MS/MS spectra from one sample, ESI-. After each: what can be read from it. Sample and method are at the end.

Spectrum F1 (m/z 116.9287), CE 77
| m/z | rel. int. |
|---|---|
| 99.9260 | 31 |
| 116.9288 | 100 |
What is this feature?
Likely inorganic or metal-containing ion. Eluted at 18.3 min.

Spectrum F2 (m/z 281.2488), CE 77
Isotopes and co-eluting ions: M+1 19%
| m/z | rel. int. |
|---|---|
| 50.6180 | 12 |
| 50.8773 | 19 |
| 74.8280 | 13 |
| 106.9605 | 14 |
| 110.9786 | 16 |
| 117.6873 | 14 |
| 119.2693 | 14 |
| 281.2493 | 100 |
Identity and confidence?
Best ion formula, uncertain: C18H33O2-. A better scan would help confirm this. Much of the strong signal is not assigned to this ion. Eluted at 18.3 min.

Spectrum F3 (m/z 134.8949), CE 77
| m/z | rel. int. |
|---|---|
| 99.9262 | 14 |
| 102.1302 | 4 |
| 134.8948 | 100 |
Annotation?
Likely inorganic or metal-containing ion. A better scan would help confirm this. Eluted at 18.3 min.

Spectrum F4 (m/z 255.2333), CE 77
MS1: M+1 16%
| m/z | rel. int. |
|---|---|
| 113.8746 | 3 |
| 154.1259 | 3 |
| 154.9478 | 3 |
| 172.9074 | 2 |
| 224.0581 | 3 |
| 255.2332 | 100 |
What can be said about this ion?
Best ion formula, uncertain: C16H31O2-. Eluted at 18.3 min.

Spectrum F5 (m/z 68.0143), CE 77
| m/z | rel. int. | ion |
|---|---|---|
| 42.0758 | 7 |  |
| 46.7157 | 7 |  |
| 50.0036 | 59 | C3N- (loss of H2O) |
| 51.7018 | 7 |  |
| 63.9602 | 7 |  |
| 68.0143 | 100 | C3H2NO- precursor |
Identity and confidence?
Likely formula C3H3NO ([M-H]-, ion C3H2NO-). Eluted at 18.3 min.

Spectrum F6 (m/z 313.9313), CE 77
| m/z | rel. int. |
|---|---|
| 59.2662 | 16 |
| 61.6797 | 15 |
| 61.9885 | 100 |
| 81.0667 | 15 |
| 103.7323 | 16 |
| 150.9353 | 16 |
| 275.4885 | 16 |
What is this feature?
Likely inorganic or metal-containing ion. A better scan would help confirm this. Eluted at 18.3 min.

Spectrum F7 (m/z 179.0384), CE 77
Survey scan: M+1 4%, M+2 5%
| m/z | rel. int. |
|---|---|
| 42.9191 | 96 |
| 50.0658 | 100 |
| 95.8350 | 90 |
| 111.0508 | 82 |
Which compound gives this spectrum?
Best ion formula, uncertain: C6H11O4S-. A better scan would help confirm this. Much of the strong signal is not assigned to this ion. Eluted at 18.3 min.

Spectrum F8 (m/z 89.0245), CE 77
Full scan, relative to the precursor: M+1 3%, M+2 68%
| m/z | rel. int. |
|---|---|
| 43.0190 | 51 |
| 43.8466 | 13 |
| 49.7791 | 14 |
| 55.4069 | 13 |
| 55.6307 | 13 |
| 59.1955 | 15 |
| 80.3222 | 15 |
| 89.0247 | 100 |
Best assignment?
Composition C3H5O3-; not identified further. A better scan would help confirm this. Eluted at 18.3 min.

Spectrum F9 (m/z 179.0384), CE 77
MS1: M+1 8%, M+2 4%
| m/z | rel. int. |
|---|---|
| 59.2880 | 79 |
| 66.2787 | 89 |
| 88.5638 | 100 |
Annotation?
Best ion formula, uncertain: C6H11O4S-. A better scan would help confirm this. Much of the strong signal is not assigned to this ion. Eluted at 18.3 min.

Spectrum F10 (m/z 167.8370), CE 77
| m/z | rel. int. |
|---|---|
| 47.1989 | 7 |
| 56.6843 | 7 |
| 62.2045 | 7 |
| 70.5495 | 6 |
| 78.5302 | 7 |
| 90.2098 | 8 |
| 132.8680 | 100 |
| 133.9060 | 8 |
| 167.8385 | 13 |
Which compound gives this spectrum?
Likely inorganic or metal-containing ion. A better scan would help confirm this. Eluted at 18.3 min.

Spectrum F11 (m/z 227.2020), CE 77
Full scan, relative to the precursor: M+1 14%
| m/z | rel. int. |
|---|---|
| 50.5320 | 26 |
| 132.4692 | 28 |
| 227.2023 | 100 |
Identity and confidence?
Best ion formula, uncertain: C14H27O2-. A better scan would help confirm this. Eluted at 18.3 min.

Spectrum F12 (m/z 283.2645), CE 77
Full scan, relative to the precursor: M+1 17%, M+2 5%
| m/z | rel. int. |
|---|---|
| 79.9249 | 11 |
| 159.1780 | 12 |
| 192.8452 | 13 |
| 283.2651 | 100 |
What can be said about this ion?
Composition C18H35O2-; not identified further. Eluted at 18.3 min.

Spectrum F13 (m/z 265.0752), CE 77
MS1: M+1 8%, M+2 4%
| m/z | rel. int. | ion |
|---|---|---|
| 59.0139 | 100 | C2H3O2- |
| 59.7039 | 15 |  |
| 63.3130 | 17 |  |
| 68.6981 | 16 |  |
| 96.9599 | 38 | HO4S- (loss of C10H16O2) |
Identity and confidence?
Composition C10H17O6S-; not identified further. A better scan would help confirm this. Eluted at 18.3 min.

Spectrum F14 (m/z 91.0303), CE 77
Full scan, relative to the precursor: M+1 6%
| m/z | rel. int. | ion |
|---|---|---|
| 40.0194 | 14 |  |
| 40.3677 | 12 |  |
| 50.0037 | 53 | C3N- (loss of C2H3N) |
| 91.0302 | 100 | C5H3N2- precursor |
What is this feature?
Composition C5H3N2-; not identified further. A better scan would help confirm this. Eluted at 18.3 min.

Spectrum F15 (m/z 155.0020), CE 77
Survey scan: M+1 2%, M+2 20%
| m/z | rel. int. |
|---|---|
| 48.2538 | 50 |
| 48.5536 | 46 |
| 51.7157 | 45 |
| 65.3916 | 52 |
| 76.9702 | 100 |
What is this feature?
Composition C3H7O5S-; not identified further. A better scan would help confirm this. Eluted at 18.3 min.

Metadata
Species: Escherichia coli
MS platform: Thermo Orbitrap Exploris 240
Run details: strain: clinical isolate; material: bacterial cell pellet; time: 4 h; dose: 4x MIC
Data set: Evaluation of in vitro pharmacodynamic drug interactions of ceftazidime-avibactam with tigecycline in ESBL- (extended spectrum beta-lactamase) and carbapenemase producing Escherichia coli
